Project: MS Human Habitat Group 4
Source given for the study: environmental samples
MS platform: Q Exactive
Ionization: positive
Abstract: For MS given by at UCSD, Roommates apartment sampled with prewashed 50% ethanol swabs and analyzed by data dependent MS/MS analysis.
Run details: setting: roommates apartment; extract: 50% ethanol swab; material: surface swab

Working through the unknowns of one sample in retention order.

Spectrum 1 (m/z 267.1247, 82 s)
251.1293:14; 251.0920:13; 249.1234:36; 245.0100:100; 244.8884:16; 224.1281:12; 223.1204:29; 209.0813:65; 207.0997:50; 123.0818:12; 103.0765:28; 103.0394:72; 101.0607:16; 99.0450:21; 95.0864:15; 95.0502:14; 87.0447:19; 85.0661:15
Fragments with one fitting formula: 103.0394 C4H7O3+, 99.0450 C5H7O2+, 95.0864 C7H11+, 87.0447 C4H7O2+.

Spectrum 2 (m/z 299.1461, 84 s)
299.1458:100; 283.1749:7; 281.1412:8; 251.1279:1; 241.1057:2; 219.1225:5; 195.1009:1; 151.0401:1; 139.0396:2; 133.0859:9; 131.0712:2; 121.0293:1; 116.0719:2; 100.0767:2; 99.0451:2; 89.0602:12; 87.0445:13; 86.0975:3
Fragments with one fitting formula: 131.0712 C6H11O3+, 89.0602 C4H9O2+, 87.0445 C4H7O2+.

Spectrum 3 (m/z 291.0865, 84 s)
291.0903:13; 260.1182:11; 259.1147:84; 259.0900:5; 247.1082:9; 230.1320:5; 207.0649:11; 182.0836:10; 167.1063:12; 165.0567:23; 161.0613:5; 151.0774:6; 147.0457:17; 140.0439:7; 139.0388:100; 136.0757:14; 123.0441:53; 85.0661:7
[M+H]+ of C15H14O6, probably epicatechin, Oc1cc(O)c2c(c1)OC(c1ccc(O)c(O)c1)C(O)C2.

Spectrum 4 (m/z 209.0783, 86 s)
209.0780:90 C9H14NaO4+ (precursor); 203.9409:8; 192.1048:7; 183.0676:7; 167.0720:7; 165.0928:7; 155.1062:9; 151.0751:24 C9H11O2+ (loss of H3NaO2); 149.0959:14; 149.0594:13 C9H9O2+ (loss of H5NaO2); 148.1122:10; 133.0875:22; 123.0807:8 C8H11O+ (loss of CH3NaO3); 109.0650:22 C7H9O+ (loss of C2H5NaO3); 103.0756:100 C5H11O2+ (loss of C4H3NaO2); 99.0453:8; 95.0495:12 C6H7O+ (loss of C3H7NaO3); 89.0601:59 C4H9O2+ (loss of C5H5NaO2)
C9H14NaO4+; most likely C9H14O4 as [M+Na]+. No structure assigned. This ion alone may not settle the call. (p = 0.86)

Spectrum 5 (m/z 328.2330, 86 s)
313.1848:37; 284.1822:22; 283.1746:78 C12H27O7+ (loss of C2H7N); 282.1844:9; 197.1309:18; 177.1143:18 C11H15NO+•; 151.0973:8 C6H15O4+ (loss of C8H19NO3); 145.0877:17; 140.0697:6; 133.0860:77; 130.1599:6; 116.0716:9; 106.0513:24; 103.0399:7 C4H7O3+; 101.0609:19; 89.0601:100 C4H9O2+; 87.0453:7; 86.0975:10
[M+NH4]+ of C14H30O7; best candidate, uncertain: CCOCCOCCOCCOCCOCCOCCO. Class: Organooxygen compounds. This scan alone may not settle the call. (p = 0.57).
Candidates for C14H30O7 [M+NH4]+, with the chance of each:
- 57% CCOCCOCCOCCOCCOCCOCCO
- 43% not listed

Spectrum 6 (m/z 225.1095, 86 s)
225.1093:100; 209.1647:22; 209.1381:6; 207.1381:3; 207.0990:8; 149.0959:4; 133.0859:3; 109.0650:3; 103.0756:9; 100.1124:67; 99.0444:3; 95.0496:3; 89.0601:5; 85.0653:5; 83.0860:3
C10H18NaO4+; most likely C10H18O4 as [M+Na]+. No structure assigned.

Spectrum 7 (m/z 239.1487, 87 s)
239.1523:9; 223.1201:5; 221.0837:5; 217.9593:6; 195.1224:38 C8H19O5+ (loss of C2H4O); 194.9436:7; 193.0888:5; 181.0882:6; 179.0697:4; 177.1121:6 C8H17O4+ (loss of C2H6O2); 151.0984:5; 133.0858:46; 107.0705:6 C4H11O3+ (loss of C6H12O3); 103.0756:6 C5H11O2+ (loss of C5H12O4); 99.0445:6 C5H7O2+ (loss of C5H16O4); 95.0505:6; 90.0635:5; 89.0601:100 C4H9O2+ (loss of C6H14O4)
[M+H]+ of C10H22O6, probably pentaethylene glycol, OCCOCCOCCOCCOCCO. Class: Organooxygen compounds. (p = 0.73).
Candidates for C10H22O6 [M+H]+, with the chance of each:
- 73% pentaethylene glycol, OCCOCCOCCOCCOCCO
- 27% not listed

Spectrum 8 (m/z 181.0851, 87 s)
181.0876:76 C10H13O3+ (precursor); 165.0907:43; 163.0773:19; 159.9690:27; 141.9584:21; 137.0961:25 C9H13O+ (loss of CO2); 135.0804:29 C9H11O+ (loss of CH2O2); 131.9742:50; 125.0597:32 C7H9O2+ (loss of C3H4O); 123.0805:100 C8H11O+ (loss of C2H2O2); 123.0442:25 C7H7O2+ (loss of C3H6O); 121.0648:23 C8H9O+ (loss of C2H4O2); 113.9638:88; 99.0444:38 C5H7O2+ (loss of C5H6O); 97.0651:18 C6H9O+ (loss of C4H4O2); 95.0858:19 C7H11+ (loss of C3H2O3); 95.0495:34 C6H7O+ (loss of C4H6O2); 93.0703:37 C7H9+ (loss of C3H4O3)
Tentative composition C10H13O3+. (p = 0.67)

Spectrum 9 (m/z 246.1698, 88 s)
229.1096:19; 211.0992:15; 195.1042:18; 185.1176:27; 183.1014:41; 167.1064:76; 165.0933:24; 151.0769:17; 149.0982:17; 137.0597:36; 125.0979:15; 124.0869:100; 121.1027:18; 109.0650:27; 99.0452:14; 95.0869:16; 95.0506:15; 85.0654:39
Tentative composition C12H24NO4+.

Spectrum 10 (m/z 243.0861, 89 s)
243.0846:32 C11H15O6+ (precursor); 225.0751:23 C11H13O5+ (loss of H2O); 207.0652:27 C11H11O4+ (loss of 2 H2O); 197.0804:13 C10H13O4+ (loss of CH2O2); 195.0651:13 C10H11O4+ (loss of CH4O2); 193.1412:13; 193.0493:25 C10H9O4+ (loss of CH6O2); 181.0494:67 C9H9O4+ (loss of C2H6O2); 165.0545:22 C9H9O3+ (loss of C2H6O3); 155.0700:100 C8H11O3+ (loss of C3H4O3); 153.0907:15 C9H13O2+ (loss of C2H2O4); 149.0959:13; 140.0466:56 C7H8O3+•; 137.0597:21 C8H9O2+ (loss of C3H6O4); 123.0442:23 C7H7O2+ (loss of C4H8O4); 109.0652:19 C7H9O+ (loss of C4H6O5); 102.0916:17; 95.0495:36 C6H7O+ (loss of C5H8O5)
[M+H]+ of C11H14O6; best candidate, uncertain: 2,3-dihydroxy-1-(4-hydroxy-3,5-dimethoxyphenyl)propan-1-one, COc1cc(C(=O)C(O)CO)cc(OC)c1O. (p = 0.59).
Candidates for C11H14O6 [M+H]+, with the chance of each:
- 59% 2,3-dihydroxy-1-(4-hydroxy-3,5-dimethoxyphenyl)propan-1-one, COc1cc(C(=O)C(O)CO)cc(OC)c1O
- 3% methyl 2-hydroxy-2-(4-hydroxy-3,5-dimethoxyphenyl)acetate, COC(=O)C(O)c1cc(OC)c(O)c(OC)c1
- 38% not listed

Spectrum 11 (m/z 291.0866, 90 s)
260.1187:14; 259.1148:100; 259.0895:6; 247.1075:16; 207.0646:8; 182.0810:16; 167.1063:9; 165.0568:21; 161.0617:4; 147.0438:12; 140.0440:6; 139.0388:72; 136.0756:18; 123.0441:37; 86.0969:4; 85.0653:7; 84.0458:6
The ion is C15H15O6+.

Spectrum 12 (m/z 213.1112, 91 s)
213.1121:56 C11H17O4+ (precursor); 195.1013:86 C11H15O3+ (loss of H2O); 177.0909:38 C11H13O2+ (loss of 2 H2O); 170.0893:13; 169.0858:100 C9H13O3+ (loss of C2H4O); 167.0699:17 C9H11O3+ (loss of C2H6O); 153.0908:42 C9H13O2+ (loss of C2H4O2); 151.0752:54 C9H11O2+ (loss of C2H6O2); 149.0959:32 C10H13O+ (loss of CH2O2 + H2O); 135.0804:22 C9H11O+ (loss of C2H6O3); 131.0858:16 C10H11+ (loss of CH6O4); 123.0804:16 C8H11O+ (loss of C3H6O3); 121.1028:13; 111.0807:15 C7H11O+ (loss of C4H6O3); 109.0652:23 C7H9O+ (loss of C4H8O3); 107.0858:33 C8H11+ (loss of C3H6O4); 95.0505:14; 81.0704:13 C6H9+ (loss of C5H8O4)
Tentative composition C11H17O4+. This scan alone may not settle the call. (p = 0.78)

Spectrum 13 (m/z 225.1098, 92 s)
225.1095:100 C10H18NaO4+ (precursor); 209.1411:8; 207.1380:3; 207.0990:8 C10H16NaO3+ (loss of H2O); 155.0700:2 C8H11O3+ (loss of C2H7NaO); 149.0959:5 C10H13O+ (loss of H5NaO3); 133.0858:3; 123.0805:3 C8H11O+ (loss of C2H7NaO3); 121.1026:2; 111.0805:3 C7H11O+ (loss of C3H7NaO3); 109.0650:3 C7H9O+ (loss of C3H9NaO3); 107.0857:2 C8H11+ (loss of C2H7NaO4); 103.0757:11 C5H11O2+ (loss of C5H7NaO2); 100.1124:5; 99.0444:3 C5H7O2+ (loss of C5H11NaO2); 95.0495:4 C6H7O+ (loss of C4H11NaO3); 89.0602:6 C4H9O2+ (loss of C6H9NaO2); 85.0653:6 C5H9O+ (loss of C5H9NaO3)
C10H18NaO4+; most likely C10H18O4 as [M+Na]+. No structure assigned. (p = 0.75)

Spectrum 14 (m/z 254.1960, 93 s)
239.1488:34; 237.1151:7; 223.0937:13; 213.9258:7; 210.1448:7; 209.1380:46 C9H21O5+ (loss of C2H7N); 175.0965:20; 151.0964:100 C6H15O4+ (loss of C5H13NO); 151.0391:8; 133.0860:35; 111.0818:7; 109.0662:9; 103.0757:22 C5H11O2+ (loss of C6H17NO3); 99.0456:11; 95.0506:9; 89.0602:77 C4H9O2+ (loss of C7H19NO3); 87.0445:40 C4H7O2+ (loss of C7H21NO3); 81.0713:7
C11H28NO5+; most likely C11H24O5 as [M+NH4]+. No structure assigned. (p = 0.80)

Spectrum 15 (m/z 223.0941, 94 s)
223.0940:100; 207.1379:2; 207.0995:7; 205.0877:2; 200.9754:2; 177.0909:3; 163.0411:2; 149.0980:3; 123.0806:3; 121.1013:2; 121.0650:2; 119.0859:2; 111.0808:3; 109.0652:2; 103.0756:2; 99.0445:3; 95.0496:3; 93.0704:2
Tentative composition C10H16NaO4+. This scan alone may not settle the call.

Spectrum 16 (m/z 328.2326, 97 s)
328.2327:9 C14H34NO7+ (precursor); 284.1781:18; 283.1748:100 C12H27O7+ (loss of C2H7N); 195.1225:4 C8H19O5+ (loss of C6H15NO2); 177.1120:22 C8H17O4+ (loss of C6H17NO3); 134.0894:4; 133.0860:56; 89.0602:70 C4H9O2+
[M+NH4]+ of C14H30O7; best candidate, uncertain: CCOCCOCCOCCOCCOCCOCCO. Class: Organooxygen compounds. (p = 0.62).
Candidates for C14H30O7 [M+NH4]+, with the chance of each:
- 62% CCOCCOCCOCCOCCOCCOCCO
- 38% not listed

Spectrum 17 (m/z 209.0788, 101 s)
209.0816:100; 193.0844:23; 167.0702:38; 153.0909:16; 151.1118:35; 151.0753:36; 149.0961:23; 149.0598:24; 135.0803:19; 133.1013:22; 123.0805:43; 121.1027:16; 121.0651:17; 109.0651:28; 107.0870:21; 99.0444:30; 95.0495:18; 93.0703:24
Fragments with one fitting formula: 123.0805 C8H11O+, 109.0651 C7H9O+, 99.0444 C5H7O2+, 95.0495 C6H7O+, 93.0703 C7H9+.

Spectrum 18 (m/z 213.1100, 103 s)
213.1101:100 C9H18NaO4+ (precursor); 195.1041:22; 177.0906:12; 168.1015:11; 167.0699:26; 154.1223:16; 153.0909:34 C9H13O2+ (loss of H5NaO2); 151.0389:11; 149.0960:15; 135.0803:34 C9H11O+ (loss of H7NaO3); 109.0650:18 C7H9O+ (loss of C2H9NaO3); 107.0858:20 C8H11+ (loss of CH7NaO4); 99.0443:11 C5H7O2+ (loss of C4H11NaO2); 95.0860:20 C7H11+ (loss of C2H7NaO4); 95.0495:19 C6H7O+ (loss of C3H11NaO3); 93.0702:14 C7H9+ (loss of C2H9NaO4); 85.0654:11 C5H9O+ (loss of C4H9NaO3); 81.0704:13 C6H9+ (loss of C3H9NaO4)
Tentative composition C9H18NaO4+. The call may need more than this one scan. (p = 0.62)

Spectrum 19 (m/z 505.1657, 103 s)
505.1670:72 C23H30NaO11+ (precursor); 325.1046:16 C17H18NaO5+ (loss of C6H12O6); 204.0560:11; 203.0523:100 C6H12NaO6+; 140.0692:5; 139.0406:8; 137.0596:13 C8H9O2+; 123.0453:6
[M+Na]+ of C23H30O11; a weak lead is Hovetrichoside A, COc1cc(C(CO)C(OC2OC(CO)C(O)C(O)C2O)c2ccc(O)c(OC)c2)ccc1O or something close to it. Class: Stilbenes. (p = 0.61).
Candidates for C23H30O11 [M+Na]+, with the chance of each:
- 61% Hovetrichoside A, COc1cc(C(CO)C(OC2OC(CO)C(O)C(O)C2O)c2ccc(O)c(OC)c2)ccc1O
- 39% not listed

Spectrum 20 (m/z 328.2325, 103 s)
328.2327:7 C14H34NO7+ (precursor); 284.1780:17; 283.1747:100 C12H27O7+ (loss of C2H7N); 239.1483:4 C10H23O6+ (loss of C4H11NO); 195.1224:5 C8H19O5+ (loss of C6H15NO2); 177.1120:20 C8H17O4+ (loss of C6H17NO3); 134.0892:4; 133.0859:56; 89.0602:71 C4H9O2+
[M+NH4]+ of C14H30O7; best candidate, uncertain: CCOCCOCCOCCOCCOCCOCCO. Class: Organooxygen compounds. (p = 0.62).
Candidates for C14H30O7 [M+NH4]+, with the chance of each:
- 62% CCOCCOCCOCCOCCOCCOCCO
- 38% not listed

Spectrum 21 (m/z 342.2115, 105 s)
327.2015:6; 325.0912:8; 297.1540:22 C12H25O8+ (loss of C2H7N); 211.0751:5; 199.0600:5; 182.0528:9; 181.0493:100 C9H9O4+ (loss of C5H23NO4); 177.1117:7 C8H17O4+ (loss of C6H15NO4); 175.0964:6 C8H15O4+ (loss of C6H17NO4); 140.0466:5; 133.0858:16; 131.0703:6 C6H11O3+; 109.0287:5 C6H5O2+; 103.0393:21 C4H7O3+; 97.0287:6 C5H5O2+; 89.0602:25 C4H9O2+; 87.0445:11 C4H7O2+; 81.0340:7 C5H5O+
Tentative composition C14H32NO8+. (p = 0.67)

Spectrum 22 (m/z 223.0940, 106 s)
223.0938:100 C10H16NaO4+ (precursor); 207.1379:6; 207.1029:6; 201.0435:5; 165.0909:6 C10H13O2+ (loss of H3NaO2); 149.0960:5 C10H13O+ (loss of H3NaO3); 149.0232:6; 147.0820:4; 136.1119:5; 135.0803:3 C9H11O+ (loss of CH5NaO3); 123.0807:5 C8H11O+ (loss of C2H5NaO3); 121.0649:5 C8H9O+ (loss of C2H7NaO3); 109.0651:5 C7H9O+ (loss of C3H7NaO3); 99.0444:9 C5H7O2+ (loss of C5H9NaO2); 95.0495:5 C6H7O+ (loss of C4H9NaO3); 93.0703:3 C7H9+ (loss of C3H7NaO4); 89.0601:11 C4H9O2+ (loss of C6H7NaO2); 87.0444:4 C4H7O2+ (loss of C6H9NaO2)
Tentative composition C10H16NaO4+. (p = 0.53)

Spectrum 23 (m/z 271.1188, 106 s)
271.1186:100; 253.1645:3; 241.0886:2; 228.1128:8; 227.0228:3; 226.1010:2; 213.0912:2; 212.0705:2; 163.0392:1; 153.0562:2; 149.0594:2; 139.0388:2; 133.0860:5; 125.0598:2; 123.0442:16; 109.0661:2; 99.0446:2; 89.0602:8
Mass differences fit HNCO to 228.1128, C6H10O5 to 109.0661. Fragments with one fitting formula: 125.0598 C7H9O2+, 123.0442 C7H7O2+, 99.0446 C5H7O2+, 89.0602 C4H9O2+.

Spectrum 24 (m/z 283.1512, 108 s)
283.1512:100 C13H24NaO5+ (precursor); 267.1481:2; 265.1413:5 C13H22NaO4+ (loss of H2O); 253.0856:11; 247.1329:2; 239.1487:11; 225.1130:5; 225.0933:5; 223.1065:2; 221.0607:2; 212.1177:2; 177.1143:2; 161.0597:2; 148.0759:2; 133.0859:14; 103.0393:7 C4H7O3+ (loss of C9H17NaO2); 89.0602:21 C4H9O2+ (loss of C9H15NaO3); 87.0447:2 C4H7O2+ (loss of C9H17NaO3)
Tentative composition C13H24NaO5+. This scan alone may not settle the call. (p = 0.73)

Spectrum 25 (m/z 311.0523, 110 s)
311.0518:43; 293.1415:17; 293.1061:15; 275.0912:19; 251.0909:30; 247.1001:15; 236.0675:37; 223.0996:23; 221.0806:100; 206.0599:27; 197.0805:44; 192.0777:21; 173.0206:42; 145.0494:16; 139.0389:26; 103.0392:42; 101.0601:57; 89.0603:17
Tentative composition C15H12NaO6+. This ion alone may not settle the call.
